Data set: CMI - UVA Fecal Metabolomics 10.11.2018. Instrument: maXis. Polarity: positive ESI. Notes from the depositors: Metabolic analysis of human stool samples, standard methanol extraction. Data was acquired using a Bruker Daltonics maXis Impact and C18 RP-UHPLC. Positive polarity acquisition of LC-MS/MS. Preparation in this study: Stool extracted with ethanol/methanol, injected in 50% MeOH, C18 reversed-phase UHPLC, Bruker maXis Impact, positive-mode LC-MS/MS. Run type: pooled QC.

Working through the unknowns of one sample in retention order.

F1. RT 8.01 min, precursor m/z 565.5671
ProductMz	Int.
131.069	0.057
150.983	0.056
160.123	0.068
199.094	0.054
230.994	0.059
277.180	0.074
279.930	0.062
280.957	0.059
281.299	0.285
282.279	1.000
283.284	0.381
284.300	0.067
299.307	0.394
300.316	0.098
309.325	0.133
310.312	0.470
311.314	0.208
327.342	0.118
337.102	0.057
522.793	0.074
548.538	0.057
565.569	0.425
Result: Likely formula C36H72N2O2 ([M+H]+, ion C36H73N2O2+). (p = 0.80).
Fragment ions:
- 565.569 = precursor
- 548.538 = C36H70NO2+ (loss of NH3)
- 310.312 = C20H40NO+
- 309.325 = C20H41N2+
- 299.307 = C18H39N2O+
- 282.279 = C18H36NO+
Structure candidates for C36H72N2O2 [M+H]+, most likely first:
- N-[2-(hexadecanoylamino)ethyl]octadecanamide, CCCCCCCCCCCCCCCCCC(=O)NCCNC(=O)CCCCCCCCCCCCCCC: 20%
- N-[4-(hexadecanoylamino)butyl]hexadecanamide, CCCCCCCCCCCCCCCC(=O)NCCCCNC(=O)CCCCCCCCCCCCCCC: 4%
- not listed: 76%

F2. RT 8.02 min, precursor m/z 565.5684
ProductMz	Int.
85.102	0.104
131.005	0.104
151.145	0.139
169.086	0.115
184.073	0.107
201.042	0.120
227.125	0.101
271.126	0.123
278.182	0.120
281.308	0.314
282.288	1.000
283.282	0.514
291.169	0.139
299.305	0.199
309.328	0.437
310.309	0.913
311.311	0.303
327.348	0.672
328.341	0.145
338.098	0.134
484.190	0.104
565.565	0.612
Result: The ion is C36H73N2O2+. This scan alone may not settle the call.

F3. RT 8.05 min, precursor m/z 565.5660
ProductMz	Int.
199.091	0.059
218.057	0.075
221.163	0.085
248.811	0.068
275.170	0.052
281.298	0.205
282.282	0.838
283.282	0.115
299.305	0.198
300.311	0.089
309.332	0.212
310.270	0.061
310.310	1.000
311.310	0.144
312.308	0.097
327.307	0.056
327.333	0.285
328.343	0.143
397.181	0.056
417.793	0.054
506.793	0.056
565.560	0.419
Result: [M+H]+ of C36H72N2O2; probably N-[2-(hexadecanoylamino)ethyl]octadecanamide, CCCCCCCCCCCCCCCCCC(=O)NCCNC(=O)CCCCCCCCCCCCCCC or a near isomer. Class: Fatty Acyls. This scan alone may not settle the call. (p = 0.74).
Fragment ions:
- 310.310 = C20H40NO+
- 299.305 = C18H39N2O+
- 282.282 = C18H36NO+
Structure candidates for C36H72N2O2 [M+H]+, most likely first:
- N-[2-(hexadecanoylamino)ethyl]octadecanamide, CCCCCCCCCCCCCCCCCC(=O)NCCNC(=O)CCCCCCCCCCCCCCC: 74%
- not listed: 26%

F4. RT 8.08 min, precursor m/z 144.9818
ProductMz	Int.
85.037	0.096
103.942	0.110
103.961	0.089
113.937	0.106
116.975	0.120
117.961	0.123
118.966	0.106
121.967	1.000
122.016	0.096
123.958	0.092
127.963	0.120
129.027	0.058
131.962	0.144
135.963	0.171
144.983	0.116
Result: Likely inorganic or metal-containing ion. This scan alone may not settle the call. (p = 0.63)

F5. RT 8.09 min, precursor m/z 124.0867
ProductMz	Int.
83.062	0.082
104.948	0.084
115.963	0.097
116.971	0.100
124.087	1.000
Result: The ion is C6H10N3+. This scan alone may not settle the call.

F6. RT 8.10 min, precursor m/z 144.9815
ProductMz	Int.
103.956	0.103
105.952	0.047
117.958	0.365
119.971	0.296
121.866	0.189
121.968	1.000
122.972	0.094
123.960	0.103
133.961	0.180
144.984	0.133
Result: Ion formula probably C2H7ClO3P+. This scan alone may not settle the call. Much of the strong signal is not assigned to this ion.

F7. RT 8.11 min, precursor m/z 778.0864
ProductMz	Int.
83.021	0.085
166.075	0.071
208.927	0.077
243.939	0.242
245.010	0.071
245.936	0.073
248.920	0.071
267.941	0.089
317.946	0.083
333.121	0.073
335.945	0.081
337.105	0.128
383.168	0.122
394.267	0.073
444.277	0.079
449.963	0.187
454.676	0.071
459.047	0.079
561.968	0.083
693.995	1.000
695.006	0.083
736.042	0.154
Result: Losses from the precursor: C3H6 to 736.042. Formula: undetermined. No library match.

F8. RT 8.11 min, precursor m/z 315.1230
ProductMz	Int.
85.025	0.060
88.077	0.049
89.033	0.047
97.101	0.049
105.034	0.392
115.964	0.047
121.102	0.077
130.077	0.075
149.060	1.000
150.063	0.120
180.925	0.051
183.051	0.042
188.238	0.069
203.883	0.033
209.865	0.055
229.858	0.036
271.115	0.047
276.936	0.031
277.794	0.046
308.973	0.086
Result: [M+H]+ of C18H18O5; probably Diethylene glycol dibenzoate, O=C(OCCOCCOC(=O)c1ccccc1)c1ccccc1 or a near isomer. This scan alone may not settle the call. (p = 0.71).
Fragment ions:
- 149.060 = C9H9O2+
- 121.102 = C9H13+
- 105.034 = C7H5O+
- 97.101 = C7H13+
Structure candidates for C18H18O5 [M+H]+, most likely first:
- Diethylene glycol dibenzoate, O=C(OCCOCCOC(=O)c1ccccc1)c1ccccc1: 47%
- 2-[2-(2-benzoyloxyethoxy)ethyl]benzoic acid, O=C(OCCOCCc1ccccc1C(=O)O)c1ccccc1: 3%
- not listed: 50%

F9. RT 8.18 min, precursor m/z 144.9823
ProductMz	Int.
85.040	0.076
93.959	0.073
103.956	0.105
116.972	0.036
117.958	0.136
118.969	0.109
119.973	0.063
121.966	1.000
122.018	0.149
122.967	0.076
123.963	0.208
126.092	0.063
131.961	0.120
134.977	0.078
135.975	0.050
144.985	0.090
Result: Likely inorganic or metal-containing ion. (p = 0.80)

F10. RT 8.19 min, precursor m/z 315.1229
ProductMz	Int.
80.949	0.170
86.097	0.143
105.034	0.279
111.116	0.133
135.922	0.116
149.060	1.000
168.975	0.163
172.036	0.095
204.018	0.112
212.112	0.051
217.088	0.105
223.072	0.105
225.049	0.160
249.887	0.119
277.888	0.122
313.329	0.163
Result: Low-mass fragments fit 111.116 C8H15+, 86.097 C5H12N+. Formula: undetermined. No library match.

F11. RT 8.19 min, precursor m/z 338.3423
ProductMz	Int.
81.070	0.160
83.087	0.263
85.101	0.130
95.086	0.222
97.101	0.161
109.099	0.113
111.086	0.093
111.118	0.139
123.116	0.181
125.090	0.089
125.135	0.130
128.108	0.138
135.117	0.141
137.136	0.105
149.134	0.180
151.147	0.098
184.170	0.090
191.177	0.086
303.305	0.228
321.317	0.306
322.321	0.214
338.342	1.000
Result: A weak lead: FA 22:1 amide, C22H43NO, [M+H]+.

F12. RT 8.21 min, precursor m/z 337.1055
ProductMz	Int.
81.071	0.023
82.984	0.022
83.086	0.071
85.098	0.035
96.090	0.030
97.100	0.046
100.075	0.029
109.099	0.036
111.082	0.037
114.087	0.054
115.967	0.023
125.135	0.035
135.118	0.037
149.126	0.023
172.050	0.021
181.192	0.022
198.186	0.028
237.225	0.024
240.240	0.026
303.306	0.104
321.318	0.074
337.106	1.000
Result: Ion formula probably C18H18NaO5+.

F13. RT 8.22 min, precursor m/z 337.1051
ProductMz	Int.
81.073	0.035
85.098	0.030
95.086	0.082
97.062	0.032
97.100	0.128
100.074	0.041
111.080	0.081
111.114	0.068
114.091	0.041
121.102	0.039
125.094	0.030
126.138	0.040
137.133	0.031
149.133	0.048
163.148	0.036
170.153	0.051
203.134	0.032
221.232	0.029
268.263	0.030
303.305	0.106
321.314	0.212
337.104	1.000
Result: Ion formula probably C18H18NaO5+. This scan alone may not settle the call.

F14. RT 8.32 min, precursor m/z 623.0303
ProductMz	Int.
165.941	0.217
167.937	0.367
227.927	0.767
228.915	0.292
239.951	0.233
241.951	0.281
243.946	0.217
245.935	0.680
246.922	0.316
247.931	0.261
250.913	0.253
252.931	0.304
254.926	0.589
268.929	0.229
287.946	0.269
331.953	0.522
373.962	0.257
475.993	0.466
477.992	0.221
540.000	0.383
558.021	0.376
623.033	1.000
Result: Formula: undetermined. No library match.

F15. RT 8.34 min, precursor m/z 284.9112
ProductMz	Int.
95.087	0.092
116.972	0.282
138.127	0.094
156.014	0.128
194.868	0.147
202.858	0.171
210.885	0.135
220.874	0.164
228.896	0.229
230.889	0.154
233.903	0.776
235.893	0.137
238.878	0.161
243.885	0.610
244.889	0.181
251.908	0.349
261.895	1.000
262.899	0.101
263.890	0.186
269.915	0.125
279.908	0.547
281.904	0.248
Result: Likely inorganic or metal-containing ion. This scan alone may not settle the call. (p = 0.76)

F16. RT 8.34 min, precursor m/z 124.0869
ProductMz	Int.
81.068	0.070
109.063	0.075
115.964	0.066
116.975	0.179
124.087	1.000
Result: The ion is C6H10N3+. This scan alone may not settle the call.

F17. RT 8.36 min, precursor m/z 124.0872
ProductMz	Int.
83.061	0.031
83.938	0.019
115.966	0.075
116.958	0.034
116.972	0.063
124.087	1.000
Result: The ion is C6H10N3+. This scan alone may not settle the call.

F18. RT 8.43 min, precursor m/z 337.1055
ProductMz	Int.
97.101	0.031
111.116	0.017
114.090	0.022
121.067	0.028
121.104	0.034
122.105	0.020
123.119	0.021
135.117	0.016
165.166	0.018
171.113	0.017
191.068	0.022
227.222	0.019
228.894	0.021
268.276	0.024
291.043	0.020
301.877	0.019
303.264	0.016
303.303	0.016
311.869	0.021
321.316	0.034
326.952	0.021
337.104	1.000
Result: Ion formula probably C18H18NaO5+. This scan alone may not settle the call.

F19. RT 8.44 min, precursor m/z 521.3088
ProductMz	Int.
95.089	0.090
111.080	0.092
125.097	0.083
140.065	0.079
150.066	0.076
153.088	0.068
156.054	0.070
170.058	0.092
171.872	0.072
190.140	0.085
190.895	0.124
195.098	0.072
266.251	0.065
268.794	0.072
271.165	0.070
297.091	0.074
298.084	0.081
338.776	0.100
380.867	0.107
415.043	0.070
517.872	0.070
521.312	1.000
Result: Low-mass fragments fit 125.097 C8H13O+. Formula: undetermined. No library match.

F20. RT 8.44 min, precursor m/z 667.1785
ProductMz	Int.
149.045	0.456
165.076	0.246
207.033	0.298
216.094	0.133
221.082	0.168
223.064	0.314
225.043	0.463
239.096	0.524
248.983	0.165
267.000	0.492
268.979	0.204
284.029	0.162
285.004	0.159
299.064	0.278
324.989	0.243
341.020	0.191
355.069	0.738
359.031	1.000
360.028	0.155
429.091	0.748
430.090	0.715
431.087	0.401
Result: Likely siloxane background ion. This scan alone may not settle the call. (p = 0.93)

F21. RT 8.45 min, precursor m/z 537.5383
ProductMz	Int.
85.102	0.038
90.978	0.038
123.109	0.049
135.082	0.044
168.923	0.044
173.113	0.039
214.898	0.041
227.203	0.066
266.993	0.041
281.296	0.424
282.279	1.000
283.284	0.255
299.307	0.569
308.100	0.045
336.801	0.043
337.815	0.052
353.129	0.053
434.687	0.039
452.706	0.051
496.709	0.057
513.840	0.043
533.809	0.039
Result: [M+H]+ of C34H68N2O2; a weak lead is N-[2-(hexadecanoylamino)ethyl]hexadecanamide, CCCCCCCCCCCCCCCC(=O)NCCNC(=O)CCCCCCCCCCCCCCC or something close to it. Class: Fatty Acyls. (p = 0.67).
Fragment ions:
- 299.307 = C18H39N2O+
- 282.279 = C18H36NO+
- 281.296 = C18H37N2+
- 135.082 = C9H11O+
Structure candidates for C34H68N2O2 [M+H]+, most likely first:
- N-[2-(hexadecanoylamino)ethyl]hexadecanamide, CCCCCCCCCCCCCCCC(=O)NCCNC(=O)CCCCCCCCCCCCCCC: 67%
- not listed: 33%

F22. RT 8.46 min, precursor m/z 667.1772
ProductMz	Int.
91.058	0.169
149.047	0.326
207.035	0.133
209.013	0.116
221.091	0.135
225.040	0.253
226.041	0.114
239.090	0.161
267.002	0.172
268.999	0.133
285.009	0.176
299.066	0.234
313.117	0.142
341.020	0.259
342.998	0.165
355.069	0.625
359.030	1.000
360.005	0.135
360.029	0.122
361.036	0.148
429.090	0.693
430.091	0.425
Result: Likely siloxane background ion. (p = 0.95)
